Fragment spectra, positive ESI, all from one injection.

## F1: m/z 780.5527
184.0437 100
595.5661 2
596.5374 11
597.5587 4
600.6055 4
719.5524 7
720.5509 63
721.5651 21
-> Ion formula probably C44H79NO8P+. Retention 17.9 min.

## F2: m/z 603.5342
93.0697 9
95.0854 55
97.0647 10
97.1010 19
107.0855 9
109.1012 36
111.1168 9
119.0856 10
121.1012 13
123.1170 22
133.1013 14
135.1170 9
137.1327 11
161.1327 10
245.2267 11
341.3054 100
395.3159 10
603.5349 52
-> Likely formula C39H72O5 ([M+H-H2O]+, ion C39H71O4+). Retention 18.2 min.
Peaks:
93.0697: C7H9+
95.0854: C7H11+
97.0647: C6H9O+
97.1010: C7H13+
107.0855: C8H11+
109.1012: C8H13+
111.1168: C8H15+
119.0856: C9H11+
121.1012: C9H13+
123.1170: C9H15+
133.1013: C10H13+
135.1170: C10H15+
137.1327: C10H17+
161.1327: C12H17+
245.2267: C18H29+
341.3054: C21H41O3+
395.3159: C24H43O4+
603.5349: precursor

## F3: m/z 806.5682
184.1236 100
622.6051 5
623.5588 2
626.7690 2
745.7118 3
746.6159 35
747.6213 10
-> Ion formula probably C46H81NO8P+. Retention 18.3 min.

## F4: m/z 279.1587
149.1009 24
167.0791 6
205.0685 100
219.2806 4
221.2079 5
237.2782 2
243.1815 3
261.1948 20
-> Ion formula C16H23O4+; adduct and structure open. This scan alone may not settle the call. Much of the strong signal is not assigned to this ion. Retention 18.4 min.

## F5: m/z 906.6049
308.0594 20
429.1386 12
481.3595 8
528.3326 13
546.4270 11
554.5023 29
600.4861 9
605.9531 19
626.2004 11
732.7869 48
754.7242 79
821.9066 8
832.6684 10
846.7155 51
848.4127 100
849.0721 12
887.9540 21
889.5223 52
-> Ion formula probably C47H89NO13P+. Much of the strong signal is not assigned to this ion. Retention 18.8 min.

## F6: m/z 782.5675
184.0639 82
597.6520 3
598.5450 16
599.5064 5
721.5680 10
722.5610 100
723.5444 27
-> Ion formula probably C44H81NO8P+. Retention 19.2 min.
Peaks:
722.5610: C43H79O6P+•

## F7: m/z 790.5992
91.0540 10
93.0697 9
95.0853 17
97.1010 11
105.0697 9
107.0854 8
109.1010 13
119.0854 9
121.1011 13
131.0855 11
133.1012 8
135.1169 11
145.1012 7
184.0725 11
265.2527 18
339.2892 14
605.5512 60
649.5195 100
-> Small ions: 145.1012 C11H13+, 135.1169 C10H15+, 133.1012 C10H13+, 131.0855 C10H11+, 121.1011 C9H13+, 119.0854 C9H11+, 109.1010 C8H13+, 107.0854 C8H11+, 105.0697 C8H9+, 97.1010 C7H13+, 95.0853 C7H11+, 93.0697 C7H9+, 91.0540 C7H7+. No confident formula. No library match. Retention 19.2 min.

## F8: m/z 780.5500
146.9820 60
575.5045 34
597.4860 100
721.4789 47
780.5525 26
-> Likely formula C42H80NO8P ([M+Na]+, ion C42H80NNaO8P+). Likely class: Glycerophospholipids. Retention 19.3 min.
Peaks:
146.9820: C2H5NaO4P+
575.5045: C37H67O4+
721.4789: C39H71NaO8P+ loss of C3H9N
780.5525: precursor

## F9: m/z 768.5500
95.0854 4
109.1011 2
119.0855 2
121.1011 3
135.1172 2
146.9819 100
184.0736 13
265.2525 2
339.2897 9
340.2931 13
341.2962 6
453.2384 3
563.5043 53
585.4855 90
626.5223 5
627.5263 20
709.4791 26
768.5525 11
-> Ion formula probably C41H80NNaO8P+. Retention 19.7 min.
Peaks:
95.0854: C7H11+
146.9819: C2H5NaO4P+
339.2897: C21H39O3+
563.5043: C36H67O4+
626.5223: C35H74NNaO4P+
709.4791: C38H71NaO8P+ loss of C3H9N
768.5525: precursor

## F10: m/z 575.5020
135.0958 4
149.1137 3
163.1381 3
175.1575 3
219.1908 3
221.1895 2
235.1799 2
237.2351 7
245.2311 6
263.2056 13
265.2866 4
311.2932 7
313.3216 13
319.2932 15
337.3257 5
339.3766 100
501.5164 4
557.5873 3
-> Ion formula probably C37H67O4+. Much of the strong signal is not assigned to this ion. Retention 19.7 min.

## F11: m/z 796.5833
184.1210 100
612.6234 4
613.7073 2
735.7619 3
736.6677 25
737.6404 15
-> Ion formula probably C45H83NO8P+. This scan alone may not settle the call. Much of the strong signal is not assigned to this ion. Retention 20.0 min.

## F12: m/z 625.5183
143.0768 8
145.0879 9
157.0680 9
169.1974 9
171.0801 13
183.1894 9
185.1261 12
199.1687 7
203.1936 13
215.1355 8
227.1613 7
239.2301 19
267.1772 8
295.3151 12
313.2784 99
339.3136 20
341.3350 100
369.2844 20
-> Ion formula C41H69O4+; adduct and structure open. This scan alone may not settle the call. Much of the strong signal is not assigned to this ion. Retention 20.2 min.

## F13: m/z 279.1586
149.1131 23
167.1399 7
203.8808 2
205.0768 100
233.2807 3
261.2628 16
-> Ion formula C16H23O4+; adduct and structure open. This scan alone may not settle the call. Much of the strong signal is not assigned to this ion. Retention 20.2 min.

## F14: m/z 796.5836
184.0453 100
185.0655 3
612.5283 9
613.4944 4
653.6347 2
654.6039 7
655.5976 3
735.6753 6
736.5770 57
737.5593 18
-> Ion formula probably C45H83NO8P+. This scan alone may not settle the call. Retention 20.3 min.

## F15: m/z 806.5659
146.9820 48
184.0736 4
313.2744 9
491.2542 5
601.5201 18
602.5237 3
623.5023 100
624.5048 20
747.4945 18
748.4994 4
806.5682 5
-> Ion formula probably C44H82NNaO8P+. Retention 20.3 min.
Peaks:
146.9820: C2H5NaO4P+
313.2744: C19H37O3+
491.2542: C25H41NaO6P+
601.5201: C39H69O4+
747.4945: C41H73NaO8P+ loss of C3H9N
806.5682: precursor

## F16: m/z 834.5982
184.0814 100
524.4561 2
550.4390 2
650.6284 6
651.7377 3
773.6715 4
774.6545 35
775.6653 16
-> Ion formula probably C48H85NO8P+. This scan alone may not settle the call. Retention 20.4 min.

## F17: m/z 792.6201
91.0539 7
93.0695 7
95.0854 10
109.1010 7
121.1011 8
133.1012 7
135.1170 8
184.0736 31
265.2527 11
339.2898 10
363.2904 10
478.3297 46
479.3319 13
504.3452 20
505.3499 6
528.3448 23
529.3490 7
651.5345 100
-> Small ions: 135.1170 C10H15+, 133.1012 C10H13+, 121.1011 C9H13+, 109.1010 C8H13+, 95.0854 C7H11+, 93.0695 C7H9+, 91.0539 C7H7+. No confident formula. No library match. Retention 20.5 min.

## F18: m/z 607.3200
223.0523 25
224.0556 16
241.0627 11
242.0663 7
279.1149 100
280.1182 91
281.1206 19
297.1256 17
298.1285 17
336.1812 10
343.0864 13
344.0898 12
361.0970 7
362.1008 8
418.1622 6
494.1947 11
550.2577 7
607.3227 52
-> Ion formula probably C33H51O6P2+. The selected precursor is its M+2 isotope peak. Retention 20.6 min.

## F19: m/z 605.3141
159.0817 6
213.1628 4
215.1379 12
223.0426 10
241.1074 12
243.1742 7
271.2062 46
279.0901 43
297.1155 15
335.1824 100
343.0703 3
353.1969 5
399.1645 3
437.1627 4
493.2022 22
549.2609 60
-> Ion formula C33H51O6P2+; adduct and structure open. This scan alone may not settle the call. Retention 20.7 min.

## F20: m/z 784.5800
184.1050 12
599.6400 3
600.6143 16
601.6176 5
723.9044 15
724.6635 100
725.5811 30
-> Ion formula probably C44H83NO8P+. This scan alone may not settle the call. Much of the strong signal is not assigned to this ion. Retention 20.7 min.

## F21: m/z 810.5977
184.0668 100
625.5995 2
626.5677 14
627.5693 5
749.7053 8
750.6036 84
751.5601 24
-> Ion formula probably C46H85NO8P+. Retention 20.8 min.

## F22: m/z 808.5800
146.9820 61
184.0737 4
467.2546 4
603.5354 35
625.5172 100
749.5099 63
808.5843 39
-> Ion formula probably C44H84NNaO8P+. Retention 21.0 min.
Peaks:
146.9820: C2H5NaO4P+
467.2546: C23H41NaO6P+
749.5099: C41H75NaO8P+ loss of C3H9N
808.5843: precursor

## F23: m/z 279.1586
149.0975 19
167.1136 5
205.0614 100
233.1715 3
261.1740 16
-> Ion formula C16H23O4+; adduct and structure open. This scan alone may not settle the call. Much of the strong signal is not assigned to this ion. Retention 21.1 min.

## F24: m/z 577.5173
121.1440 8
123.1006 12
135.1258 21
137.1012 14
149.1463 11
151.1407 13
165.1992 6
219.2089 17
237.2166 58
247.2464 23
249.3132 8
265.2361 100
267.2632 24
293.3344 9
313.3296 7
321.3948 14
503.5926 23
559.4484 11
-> Ion formula C37H69O4+; adduct and structure open. This scan alone may not settle the call. Retention 21.1 min.

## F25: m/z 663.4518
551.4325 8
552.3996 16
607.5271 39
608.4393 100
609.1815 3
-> Ion formula C42H64O4P+; adduct and structure open. This scan alone may not settle the call. Retention 21.4 min.

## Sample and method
Source: Homo sapiens
MS platform: LTQ Orbitrap Velos
Run details: treatment: mock infection (no virus); material: hepatocarcinoma cell line cells; extract: chloroform/methanol lipid phase (MPLEx); time: 48 h; method: lipidomics LC-MS/MS positive mode, LTQ Orbitrap Velos
Study: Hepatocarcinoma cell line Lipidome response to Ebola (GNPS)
Keywords: omics, lipidomics, Ebola
Repository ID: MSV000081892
